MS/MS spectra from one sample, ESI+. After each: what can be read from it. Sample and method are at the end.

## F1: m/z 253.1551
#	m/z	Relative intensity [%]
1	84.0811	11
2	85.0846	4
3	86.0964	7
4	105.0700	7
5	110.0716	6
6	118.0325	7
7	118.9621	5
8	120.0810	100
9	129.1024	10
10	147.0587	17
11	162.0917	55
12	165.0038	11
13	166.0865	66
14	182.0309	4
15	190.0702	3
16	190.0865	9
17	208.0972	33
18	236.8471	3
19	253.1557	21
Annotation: [M+NH4]+ of C13H17NO3, probably Phe-C4:0, CCCC(=O)NC(Cc1ccccc1)C(=O)O. Confidence 0.75. Observed at 2.3 min.
Peaks: 84.0811 = C5H10N+ | 86.0964 = C5H12N+ | 105.0700 = C8H9+ | 120.0810 = C8H10N+ phenylalanine immonium | 129.1024 = C6H13N2O+ | 162.0917 = C10H12NO+ | 166.0865 = C9H12NO2+ from *NC(Cc1ccccc1)C(=O)O | 190.0865 = C11H12NO2+ | 208.0972 = C11H14NO3+ | 253.1557 = C13H21N2O3+ (precursor)
Chance of each structure for C13H17NO3 [M+NH4]+: Phe-C4:0, CCCC(=O)NC(Cc1ccccc1)C(=O)O 75% | none of these 25%

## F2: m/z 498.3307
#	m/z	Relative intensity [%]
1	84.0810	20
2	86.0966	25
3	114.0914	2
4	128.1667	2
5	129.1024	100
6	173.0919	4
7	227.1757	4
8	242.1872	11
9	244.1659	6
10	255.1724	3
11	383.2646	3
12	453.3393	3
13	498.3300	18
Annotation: Fragments with one fitting formula: 129.1024 C6H13N2O+, 86.0966 C5H12N+, 84.0810 C5H10N+. Possible markers: 86.0966 (leucine or isoleucine immonium), 84.0810 (lysine or pipecolate immonium). Formula: undetermined. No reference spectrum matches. Observed at 2.3 min.

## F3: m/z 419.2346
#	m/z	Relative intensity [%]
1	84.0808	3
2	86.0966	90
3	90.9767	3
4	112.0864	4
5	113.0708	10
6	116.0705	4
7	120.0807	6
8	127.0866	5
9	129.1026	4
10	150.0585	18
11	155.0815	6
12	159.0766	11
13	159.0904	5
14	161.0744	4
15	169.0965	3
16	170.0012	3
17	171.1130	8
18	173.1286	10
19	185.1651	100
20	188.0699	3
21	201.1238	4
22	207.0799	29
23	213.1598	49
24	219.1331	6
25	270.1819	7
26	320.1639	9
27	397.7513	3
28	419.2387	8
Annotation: Ion C18H35N4O5S+, likely [M+H]+ of C18H34N4O5S; structure open. Confidence 0.86. Observed at 2.4 min.
Peaks: 86.0966 = C5H12N+ | 113.0708 = C5H9N2O+ | 116.0705 = C5H10NO2+ | 120.0807 = C8H10N+ | 127.0866 = C6H11N2O+ | 129.1026 = C6H13N2O+ | 150.0585 = C5H12NO2S+ | 155.0815 = C7H11N2O2+ | 159.0766 = C6H11N2O3+ | 161.0744 = C6H13N2OS+ | 171.1130 = C8H15N2O2+ | 173.1286 = C8H17N2O2+ | 185.1651 = C10H21N2O+ | 201.1238 = C9H17N2O3+ | 213.1598 = C11H21N2O2+ | 270.1819 = C13H24N3O3+ | 320.1639 = C13H26N3O4S+

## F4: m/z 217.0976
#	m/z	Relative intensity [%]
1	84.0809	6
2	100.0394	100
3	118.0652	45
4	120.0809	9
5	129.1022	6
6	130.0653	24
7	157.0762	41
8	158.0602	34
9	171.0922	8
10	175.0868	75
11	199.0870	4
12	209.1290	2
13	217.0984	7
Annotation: [M+H]+ of C12H12N2O2, probably N-Acetyl-beta-oxotryptamine, CC(=O)NCC(=O)c1c[nH]c2ccccc12. Confidence 0.70. Observed at 2.4 min.
Peaks: 100.0394 = C4H6NO2+ from *C(=O)CNC(C)=O | 118.0652 = C8H8N+ from *c1c[nH]c2ccccc12 | 120.0809 = C8H10N+ | 130.0653 = C9H8N+ indolylmethyl (quinolinium) | 157.0762 = C10H9N2+ | 158.0602 = C10H8NO+ from *CC(=O)c1c[nH]c2ccccc12 | 171.0922 = C11H11N2+ | 175.0868 = C10H11N2O+ | 217.0984 = C12H13N2O2+ (precursor)
Chance of each structure for C12H12N2O2 [M+H]+: N-Acetyl-beta-oxotryptamine, CC(=O)NCC(=O)c1c[nH]c2ccccc12 70% | N-[(1S)-1-(1H-indol-3-yl)-2-oxoethyl]acetamide, CC(=O)NC(C=O)c1c[nH]c2ccccc12 4% | none of these 26%

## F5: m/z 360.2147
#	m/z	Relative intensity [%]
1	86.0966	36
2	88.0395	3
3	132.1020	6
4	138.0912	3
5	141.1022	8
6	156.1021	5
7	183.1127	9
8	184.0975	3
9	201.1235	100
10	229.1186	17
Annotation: Tentatively Leu-Asp-Ile, CCC(C)C(NC(=O)C(CC(=O)O)NC(=O)C(N)CC(C)C)C(=O)O or a related isomer (C16H29N3O6, [M+H]+). Confidence 0.51. Observed at 2.5 min.
Peaks: 86.0966 = C5H12N+ | 132.1020 = C6H14NO2+ | 141.1022 = C7H13N2O+ | 156.1021 = C8H14NO2+ | 183.1127 = C9H15N2O2+ | 201.1235 = C9H17N2O3+ | 229.1186 = C10H17N2O4+
Chance of each structure for C16H29N3O6 [M+H]+: Ile-Asp-Ile, CCC(C)C(N)C(=O)NC(CC(=O)O)C(=O)NC(C(=O)O)C(C)CC 13% | Leu-Asp-Ile, CCC(C)C(NC(=O)C(CC(=O)O)NC(=O)C(N)CC(C)C)C(=O)O 8% | Ile-Asp-Leu, CCC(C)C(N)C(=O)NC(CC(=O)O)C(=O)NC(CC(C)C)C(=O)O 6% | Leu-Asp-Leu, CC(C)CC(N)C(=O)NC(CC(=O)O)C(=O)NC(CC(C)C)C(=O)O 6% | none of these 67%

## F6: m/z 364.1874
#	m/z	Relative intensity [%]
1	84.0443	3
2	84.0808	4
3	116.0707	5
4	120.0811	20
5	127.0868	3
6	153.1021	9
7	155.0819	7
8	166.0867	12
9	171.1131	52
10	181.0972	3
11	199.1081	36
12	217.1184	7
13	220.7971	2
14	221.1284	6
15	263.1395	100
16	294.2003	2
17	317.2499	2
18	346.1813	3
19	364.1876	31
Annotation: [M+H]+ of C18H25N3O5; probably Thr-Pro-Phe, CC(O)C(N)C(=O)N1CCCC1C(=O)NC(Cc1ccccc1)C(=O)O or a near isomer. Confidence 0.76. Observed at 2.1 min.
Peaks: 84.0808 = C5H10N+ | 116.0707 = C5H10NO2+ | 120.0811 = C8H10N+ | 153.1021 = C8H13N2O+ | 155.0819 = C7H11N2O2+ | 166.0867 = C9H12NO2+ | 171.1131 = C8H15N2O2+ | 199.1081 = C9H15N2O3+ | 217.1184 = C9H17N2O4+ | 221.1284 = C12H17N2O2+ | 263.1395 = C14H19N2O3+ | 364.1876 = C18H26N3O5+ (precursor)
Chance of each structure for C18H25N3O5 [M+H]+: Thr-Pro-Phe, CC(O)C(N)C(=O)N1CCCC1C(=O)NC(Cc1ccccc1)C(=O)O 76% | none of these 24%

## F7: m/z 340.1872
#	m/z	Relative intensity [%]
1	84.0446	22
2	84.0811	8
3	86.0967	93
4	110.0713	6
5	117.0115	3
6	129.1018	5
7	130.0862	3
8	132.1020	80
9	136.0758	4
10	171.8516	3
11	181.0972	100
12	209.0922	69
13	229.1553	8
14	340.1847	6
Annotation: Ion C16H26N3O5+, likely [M+H]+ of C16H25N3O5; structure open. Confidence 0.74. Observed at 2.1 min.
Peaks: 84.0446 = C4H6NO+ | 84.0811 = C5H10N+ | 86.0967 = C5H12N+ | 110.0713 = C5H8N3+ | 129.1018 = C6H13N2O+ | 132.1020 = C6H14NO2+ | 136.0758 = C8H10NO+ | 181.0972 = C9H13N2O2+ | 209.0922 = C10H13N2O3+ | 229.1553 = C11H21N2O3+ | 340.1847 = C16H26N3O5+ (precursor)
Chance of each structure for C16H25N3O5 [M+H]+: CC(C)CC(NC(=O)C1CCCN1C(=O)C1CCC(=O)N1)C(=O)O (in silico) 8% | CCC(C)C(NC(=O)C1CCCN1C(=O)C1CCC(=O)N1)C(=O)O (in silico) 6% | none of these 86%

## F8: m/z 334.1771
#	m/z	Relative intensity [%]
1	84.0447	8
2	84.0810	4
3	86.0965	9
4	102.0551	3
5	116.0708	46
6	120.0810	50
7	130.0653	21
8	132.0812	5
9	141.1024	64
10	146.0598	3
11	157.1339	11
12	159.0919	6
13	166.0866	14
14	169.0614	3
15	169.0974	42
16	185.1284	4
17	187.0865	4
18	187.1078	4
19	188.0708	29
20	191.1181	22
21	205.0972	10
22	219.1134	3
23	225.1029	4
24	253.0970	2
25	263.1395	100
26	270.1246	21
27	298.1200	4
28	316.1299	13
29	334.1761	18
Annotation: [M+H]+ of C17H23N3O4; probably Ala-Pro-Phe, CC(N)C(=O)N1CCCC1C(=O)NC(Cc1ccccc1)C(=O)O or a near isomer. Confidence 0.72. Observed at 2.0 min.
Peaks: 84.0447 = C4H6NO+ | 84.0810 = C5H10N+ | 86.0965 = C5H12N+ | 116.0708 = C5H10NO2+ | 120.0810 = C8H10N+ | 130.0653 = C9H8N+ | 132.0812 = C9H10N+ | 141.1024 = C7H13N2O+ | 157.1339 = C8H17N2O+ | 159.0919 = C10H11N2+ | 166.0866 = C9H12NO2+ | 169.0974 = C8H13N2O2+ | 185.1284 = C9H17N2O2+ | 188.0708 = C11H10NO2+ | 191.1181 = C11H15N2O+ | 205.0972 = C11H13N2O2+ | 225.1029 = C14H13N2O+ | 263.1395 = C14H19N2O3+ | 270.1246 = C15H16N3O2+ | 334.1761 = C17H24N3O4+ (precursor)
Chance of each structure for C17H23N3O4 [M+H]+: Ala-Pro-Phe, CC(N)C(=O)N1CCCC1C(=O)NC(Cc1ccccc1)C(=O)O 72% | none of these 28%

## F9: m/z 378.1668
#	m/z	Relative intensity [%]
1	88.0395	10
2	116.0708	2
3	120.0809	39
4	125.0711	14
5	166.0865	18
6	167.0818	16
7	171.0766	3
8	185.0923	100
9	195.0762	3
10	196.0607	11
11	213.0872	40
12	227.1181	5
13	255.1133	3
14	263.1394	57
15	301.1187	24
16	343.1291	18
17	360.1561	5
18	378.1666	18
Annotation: Tentatively Asp-Pro-Phe, NC(CC(=O)O)C(=O)N1CCCC1C(=O)NC(Cc1ccccc1)C(=O)O or a related isomer (C18H23N3O6, [M+H]+). Confidence 0.54. Observed at 2.1 min.
Peaks: 88.0395 = C3H6NO2+ | 120.0809 = C8H10N+ | 125.0711 = C6H9N2O+ | 166.0865 = C9H12NO2+ | 167.0818 = C8H11N2O2+ | 185.0923 = C8H13N2O3+ | 196.0607 = C9H10NO4+ | 213.0872 = C9H13N2O4+ | 227.1181 = C14H15N2O+ | 263.1394 = C14H19N2O3+ | 301.1187 = C16H17N2O4+ | 343.1291 = C18H19N2O5+ | 360.1561 = C18H22N3O5+ | 378.1666 = C18H24N3O6+ (precursor)
Chance of each structure for C18H23N3O6 [M+H]+: Asp-Pro-Phe, NC(CC(=O)O)C(=O)N1CCCC1C(=O)NC(Cc1ccccc1)C(=O)O 54% | none of these 46%

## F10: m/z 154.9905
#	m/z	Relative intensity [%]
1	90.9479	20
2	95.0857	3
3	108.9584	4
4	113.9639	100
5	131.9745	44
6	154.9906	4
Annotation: Likely inorganic or metal-containing ion. Confidence 0.80. Observed at 2.1 min.

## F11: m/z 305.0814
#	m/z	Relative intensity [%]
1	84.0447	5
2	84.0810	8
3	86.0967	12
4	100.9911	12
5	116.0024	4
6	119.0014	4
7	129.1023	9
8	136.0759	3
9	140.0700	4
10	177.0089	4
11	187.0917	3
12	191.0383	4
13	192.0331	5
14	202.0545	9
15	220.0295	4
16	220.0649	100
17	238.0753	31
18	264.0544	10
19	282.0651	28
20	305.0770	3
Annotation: Fragments with one fitting formula: 129.1023 C6H13N2O+, 86.0967 C5H12N+, 84.0810 C5H10N+. Formula: undetermined. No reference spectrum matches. Observed at 2.3 min.

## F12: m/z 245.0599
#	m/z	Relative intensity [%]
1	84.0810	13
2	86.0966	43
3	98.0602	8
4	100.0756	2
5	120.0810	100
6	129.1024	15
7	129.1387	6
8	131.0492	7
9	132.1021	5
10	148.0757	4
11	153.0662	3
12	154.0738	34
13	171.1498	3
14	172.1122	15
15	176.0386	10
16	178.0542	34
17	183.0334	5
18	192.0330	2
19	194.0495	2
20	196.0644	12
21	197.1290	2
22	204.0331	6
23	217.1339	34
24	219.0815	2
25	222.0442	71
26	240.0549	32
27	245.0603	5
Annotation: Fragments with one fitting formula: 120.0810 C8H10N+, 98.0602 C5H8NO+, 86.0966 C5H12N+, 84.0810 C5H10N+. Possible markers: 120.0810 (phenylalanine immonium), 86.0966 (leucine or isoleucine immonium). Formula: undetermined. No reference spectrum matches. Observed at 2.3 min.

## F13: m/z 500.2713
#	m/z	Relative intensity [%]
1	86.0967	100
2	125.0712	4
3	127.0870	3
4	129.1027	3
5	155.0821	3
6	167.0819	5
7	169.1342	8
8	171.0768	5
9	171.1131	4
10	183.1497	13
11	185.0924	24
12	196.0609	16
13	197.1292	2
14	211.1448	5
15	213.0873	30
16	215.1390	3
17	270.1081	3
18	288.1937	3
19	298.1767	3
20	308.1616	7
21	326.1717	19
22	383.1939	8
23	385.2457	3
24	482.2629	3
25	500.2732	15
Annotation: Ion formula probably C22H38N5O8+. Another ion of the same compound would help confirm this. Confidence 0.78. Observed at 2.2 min.
Peaks: 86.0967 = C5H12N+ | 167.0819 = C8H11N2O2+ | 169.1342 = C9H17N2O+ | 171.0768 = C7H11N2O3+ | 183.1497 = C10H19N2O+ | 185.0924 = C8H13N2O3+ | 196.0609 = C9H10NO4+ | 211.1448 = C11H19N2O2+ | 213.0873 = C9H13N2O4+ | 308.1616 = C15H22N3O4+ | 326.1717 = C15H24N3O5+ | 383.1939 = C17H27N4O6+ | 500.2732 = C22H38N5O8+ (precursor)

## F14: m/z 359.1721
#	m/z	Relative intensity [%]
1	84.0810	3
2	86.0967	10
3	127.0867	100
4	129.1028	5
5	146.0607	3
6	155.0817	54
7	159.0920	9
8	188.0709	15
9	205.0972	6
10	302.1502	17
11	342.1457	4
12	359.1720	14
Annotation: [M+H]+ of C18H22N4O4; probably NCC(=O)N1CCCC1C(=O)NC(Cc1c[nH]c2ccccc12)C(=O)O or a near isomer. Confidence 0.74. Observed at 2.2 min.
Peaks: 86.0967 = C5H12N+ | 127.0867 = C6H11N2O+ | 129.1028 = C6H13N2O+ | 155.0817 = C7H11N2O2+ | 159.0920 = C10H11N2+ | 188.0709 = C11H10NO2+ | 205.0972 = C11H13N2O2+ | 302.1502 = C16H20N3O3+ | 359.1720 = C18H23N4O4+ (precursor)
Chance of each structure for C18H22N4O4 [M+H]+: NCC(=O)N1CCCC1C(=O)NC(Cc1c[nH]c2ccccc12)C(=O)O 74% | none of these 26%

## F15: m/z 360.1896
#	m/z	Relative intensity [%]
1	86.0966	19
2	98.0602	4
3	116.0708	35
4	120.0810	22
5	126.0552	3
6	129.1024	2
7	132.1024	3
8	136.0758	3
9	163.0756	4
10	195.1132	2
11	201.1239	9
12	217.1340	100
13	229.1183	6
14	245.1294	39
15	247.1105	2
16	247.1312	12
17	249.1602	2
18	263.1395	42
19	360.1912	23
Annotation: Ion formula probably C14H26N5O6+. Possibly formed in the source. Confidence 0.76. Observed at 2.2 min.
Peaks: 86.0966 = C5H12N+ | 116.0708 = C5H10NO2+ | 120.0810 = C8H10N+ | 201.1239 = C9H17N2O3+ | 217.1340 = C13H17N2O+ | 229.1183 = C10H17N2O4+ | 360.1912 = C14H26N5O6+ (precursor)

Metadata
Sample origin: Bacillus subtilis
Mass spectrometer: Q Exactive
Data set: Bacillus-Fungus interaction IV
